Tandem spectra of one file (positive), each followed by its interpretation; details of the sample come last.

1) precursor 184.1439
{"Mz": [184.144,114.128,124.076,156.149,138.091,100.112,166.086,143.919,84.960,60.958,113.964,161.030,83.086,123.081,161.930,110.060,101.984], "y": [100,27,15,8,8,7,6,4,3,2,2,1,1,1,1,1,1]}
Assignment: C9H18N3O+; most likely C9H17N3O as [M+H]+. No structure assigned. Estimated probability 0.85. RT = 3.3 min.
Chance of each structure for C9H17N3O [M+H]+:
CCCCCC1C(=O)N=C(N)N1C (in silico): 16%
none of these: 84%
Peak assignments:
184.144 C9H18N3O+ precursor
156.149 C8H18N3+ (loss of CO)
138.091 C8H12NO+ (loss of CH6N2)
124.076 C7H10NO+ (loss of C2H8N2)
123.081 C8H11O+ (loss of CH7N3)
114.128 C7H16N+ (loss of C2H2N2O)
110.060 C6H8NO+ (loss of C3H10N2)
100.112 C6H14N+ (loss of C3H4N2O)
83.086 C6H11+

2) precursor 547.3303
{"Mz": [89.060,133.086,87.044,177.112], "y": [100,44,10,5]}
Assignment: Likely dodecaethylene glycol, OCCOCCOCCOCCOCCOCCOCCOCCOCCOCCOCCOCCO (C24H50O13, [M+H]+). Class: Organooxygen compounds. Estimated probability 0.84. RT = 3.4 min.
Chance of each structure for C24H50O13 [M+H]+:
dodecaethylene glycol, OCCOCCOCCOCCOCCOCCOCCOCCOCCOCCOCCOCCO: 84%
none of these: 16%
Peak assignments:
177.112 C8H17O4+ (*CCOCCOCCOCCO)
133.086 C6H13O3+ (*CCOCCOCCO)
89.060 C4H9O2+ (*CCOCCO)
87.044 C4H7O2+

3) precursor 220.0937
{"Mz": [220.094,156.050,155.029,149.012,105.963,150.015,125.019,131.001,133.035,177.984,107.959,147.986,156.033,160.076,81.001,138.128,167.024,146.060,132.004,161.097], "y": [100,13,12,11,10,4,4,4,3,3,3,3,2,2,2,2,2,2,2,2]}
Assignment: Tentative composition C10H15NNaO3+. This ion alone may not settle the call. RT = 3.2 min

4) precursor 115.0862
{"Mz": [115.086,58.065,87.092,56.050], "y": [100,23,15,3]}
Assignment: Tentatively 1,3-Dimethyl-2-imidazolidinone, CN1CCN(C)C1=O (C5H10N2O, [M+H]+). Estimated probability 0.68. RT = 3.3 min.
Chance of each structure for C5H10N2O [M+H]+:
1,3-Dimethyl-2-imidazolidinone, CN1CCN(C)C1=O: 68%
1-methylpiperazin-2-one, CN1CCNCC1=O: 7%
none of these: 25%
Peak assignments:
115.086 C5H11N2O+ precursor
87.092 C4H11N2+ (loss of CO)
58.065 C3H8N+ (loss of C2H3NO)
56.050 C3H6N+ (loss of C2H5NO)

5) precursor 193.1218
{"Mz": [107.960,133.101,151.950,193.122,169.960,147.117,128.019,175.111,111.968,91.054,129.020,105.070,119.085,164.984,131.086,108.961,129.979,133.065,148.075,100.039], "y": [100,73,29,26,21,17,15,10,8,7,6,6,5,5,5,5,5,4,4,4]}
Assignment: Composition C12H17O2+; not identified further. Much of the strong signal is not assigned to this ion. RT = 3.5 min

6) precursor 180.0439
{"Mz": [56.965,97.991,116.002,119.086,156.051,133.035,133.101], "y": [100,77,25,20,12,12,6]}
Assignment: Reads as calcium adduct ion (CaC6H10N3O+). Estimated probability 0.94. RT = 3.4 min

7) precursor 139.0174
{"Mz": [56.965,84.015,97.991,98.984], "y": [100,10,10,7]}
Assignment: Reads as calcium adduct ion (CaC4H7N2O+). Estimated probability 0.92. RT = 3.3 min

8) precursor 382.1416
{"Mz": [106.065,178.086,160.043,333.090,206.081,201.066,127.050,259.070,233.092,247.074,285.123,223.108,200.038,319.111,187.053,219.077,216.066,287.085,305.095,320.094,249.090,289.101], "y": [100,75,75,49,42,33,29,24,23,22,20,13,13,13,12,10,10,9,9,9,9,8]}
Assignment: C17H24N3O5S+; most likely C17H23N3O5S as [M+H]+. No structure assigned. Estimated probability 0.81. RT = 3.3 min.
Chance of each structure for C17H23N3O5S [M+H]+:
COC(=O)C(NC(=O)C(N)c1ccccc1)C1NC(C(=O)O)C(C)(C)S1 (in silico): 14%
none of these: 86%
Peak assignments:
333.090 C16H17N2O4S+ (loss of CH7NO)
320.094 C16H18NO4S+ (loss of CH6N2O)
319.111 C16H19N2O3S+ (loss of CH5NO2)
305.095 C15H17N2O3S+ (loss of C2H7NO2)
289.101 C15H17N2O2S+ (loss of C2H7NO3)
287.085 C15H15N2O2S+ (loss of C2H9NO3)
285.123 C16H17N2O3+ (loss of CH7NO2S)
249.090 C9H17N2O4S+
247.074 C9H15N2O4S+
233.092 C12H13N2O3+
223.108 C11H15N2O3+
219.077 C11H11N2O3+
206.081 C11H12NO3+
201.066 C11H9N2O2+
200.038 C8H10NO3S+
178.086 C10H12NO2+
160.043 C6H10NO2S+
127.050 C5H7N2O2+
106.065 C7H8N+

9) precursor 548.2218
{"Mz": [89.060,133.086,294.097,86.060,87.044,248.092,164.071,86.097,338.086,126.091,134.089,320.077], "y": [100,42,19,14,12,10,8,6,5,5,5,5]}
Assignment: Likely N-Phenylacetylglutamic acid, O=C(O)CCC(NC(=O)Cc1ccccc1)C(=O)O (C13H15NO5, [2M+NH4]+). This ion alone may not settle the call. Estimated probability 0.79. RT = 3.4 min.
Peak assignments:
338.086 C15H16NO8+
320.077 C15H14NO7+
294.097 C14H16NO6+
248.092 C13H14NO4+
164.071 C9H10NO2+
133.086 C6H13O3+
126.091 C7H12NO+
89.060 C4H9O2+
87.044 C4H7O2+
86.097 C5H12N+
86.060 C4H8NO+

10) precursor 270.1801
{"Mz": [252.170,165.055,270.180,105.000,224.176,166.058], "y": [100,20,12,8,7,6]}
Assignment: C13H24N3O3+; most likely C13H23N3O3 as [M+H]+. No structure assigned. Estimated probability 0.81. RT = 3.5 min.
Peak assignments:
270.180 C13H24N3O3+ precursor
252.170 C13H22N3O2+ (loss of H2O)
224.176 C12H22N3O+ (loss of CH2O2)

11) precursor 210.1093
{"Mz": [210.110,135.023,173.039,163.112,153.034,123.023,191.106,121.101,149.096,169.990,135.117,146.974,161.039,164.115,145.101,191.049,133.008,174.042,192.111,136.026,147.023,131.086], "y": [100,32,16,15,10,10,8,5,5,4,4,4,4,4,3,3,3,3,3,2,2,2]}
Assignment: Composition C9H17NNaO3+; not identified further. This ion alone may not settle the call. RT = 3.3 min

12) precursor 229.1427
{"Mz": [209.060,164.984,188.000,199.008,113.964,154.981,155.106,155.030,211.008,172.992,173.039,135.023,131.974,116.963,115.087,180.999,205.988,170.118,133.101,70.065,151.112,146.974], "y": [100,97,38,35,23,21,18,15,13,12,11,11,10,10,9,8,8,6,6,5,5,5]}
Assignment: Composition C12H21O4+; not identified further. This ion alone may not settle the call. Much of the strong signal is not assigned to this ion. RT = 3.5 min

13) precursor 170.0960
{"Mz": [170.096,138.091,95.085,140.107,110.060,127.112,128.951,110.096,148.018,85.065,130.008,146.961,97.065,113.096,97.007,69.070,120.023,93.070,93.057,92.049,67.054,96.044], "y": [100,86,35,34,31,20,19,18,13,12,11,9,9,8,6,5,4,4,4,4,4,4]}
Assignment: Tentative composition C12H12N+. This scan alone may not settle the call. Much of the strong signal is not assigned to this ion. RT = 3.4 min

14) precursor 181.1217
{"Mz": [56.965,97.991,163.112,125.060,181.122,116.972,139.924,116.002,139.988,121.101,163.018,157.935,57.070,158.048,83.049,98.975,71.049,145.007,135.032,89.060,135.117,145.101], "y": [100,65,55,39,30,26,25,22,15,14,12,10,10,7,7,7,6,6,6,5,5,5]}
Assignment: Composition C11H17O2+; not identified further. Much of the strong signal is not assigned to this ion. RT = 3.5 min

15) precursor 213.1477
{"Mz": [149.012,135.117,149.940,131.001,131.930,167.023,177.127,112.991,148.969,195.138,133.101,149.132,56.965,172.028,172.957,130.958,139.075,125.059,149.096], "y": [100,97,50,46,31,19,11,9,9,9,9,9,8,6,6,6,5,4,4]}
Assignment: C12H21O3+; most likely C12H20O3 as [M+H]+. No structure assigned. Much of the strong signal is not assigned to this ion. RT = 3.3 min

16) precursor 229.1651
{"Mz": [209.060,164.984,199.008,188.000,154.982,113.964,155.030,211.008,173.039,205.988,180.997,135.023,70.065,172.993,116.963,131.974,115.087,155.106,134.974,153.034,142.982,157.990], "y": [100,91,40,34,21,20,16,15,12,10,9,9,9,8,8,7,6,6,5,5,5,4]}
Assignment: Tentative composition C10H21N4O2+. The call may need more than this one scan. Much of the strong signal is not assigned to this ion. RT = 3.4 min

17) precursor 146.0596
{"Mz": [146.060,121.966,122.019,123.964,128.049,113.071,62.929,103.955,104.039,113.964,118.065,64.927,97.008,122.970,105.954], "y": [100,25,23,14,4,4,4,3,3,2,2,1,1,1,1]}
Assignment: Tentative composition C9H8NO+. May be an in-source fragment. RT = 3.3 min

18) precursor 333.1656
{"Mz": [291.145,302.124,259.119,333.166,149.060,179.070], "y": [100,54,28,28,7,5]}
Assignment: Tentative composition C17H26NaO5+. This ion alone may not settle the call. Much of the strong signal is not assigned to this ion. RT = 3.4 min

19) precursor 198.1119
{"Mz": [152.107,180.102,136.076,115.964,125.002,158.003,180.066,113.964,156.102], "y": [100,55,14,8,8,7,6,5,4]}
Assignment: Tentative composition C10H16NO3+. This scan alone may not settle the call. Estimated probability 0.79. RT = 3.2 min.
Peak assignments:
180.102 C10H14NO2+ (loss of H2O)
156.102 C8H14NO2+ (loss of C2H2O)
152.107 C9H14NO+ (loss of CH2O2)
136.076 C8H10NO+ (loss of C2H6O2)

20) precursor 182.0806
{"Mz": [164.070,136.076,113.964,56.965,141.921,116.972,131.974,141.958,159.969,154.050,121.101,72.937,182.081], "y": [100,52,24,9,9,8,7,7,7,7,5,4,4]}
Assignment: Tentative composition C9H12NO3+. Estimated probability 0.89. RT = 3.4 min.
Peak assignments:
182.081 C9H12NO3+ precursor
164.070 C9H10NO2+ (loss of H2O)
154.050 C7H8NO3+ (loss of C2H4)
136.076 C8H10NO+ (loss of CH2O2)

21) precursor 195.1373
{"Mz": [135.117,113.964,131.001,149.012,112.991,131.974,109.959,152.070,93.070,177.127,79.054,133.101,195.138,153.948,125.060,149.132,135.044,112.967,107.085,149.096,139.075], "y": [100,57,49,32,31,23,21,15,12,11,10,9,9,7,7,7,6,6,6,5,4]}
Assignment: C12H19O2+; most likely C12H18O2 as [M+H]+. No structure assigned. Much of the strong signal is not assigned to this ion. RT = 3.3 min

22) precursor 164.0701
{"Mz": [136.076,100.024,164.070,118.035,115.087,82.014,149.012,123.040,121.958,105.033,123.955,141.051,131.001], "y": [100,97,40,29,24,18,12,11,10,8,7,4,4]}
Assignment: Composition C9H10NO2+; not identified further. This ion alone may not settle the call. Much of the strong signal is not assigned to this ion. RT = 3.4 min

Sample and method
Organism: Pan troglodytes
Instrument: Q Exactive
Material: feces
Extract: 50% methanol
Method: LC-MS/MS, Q Exactive, DDA
Data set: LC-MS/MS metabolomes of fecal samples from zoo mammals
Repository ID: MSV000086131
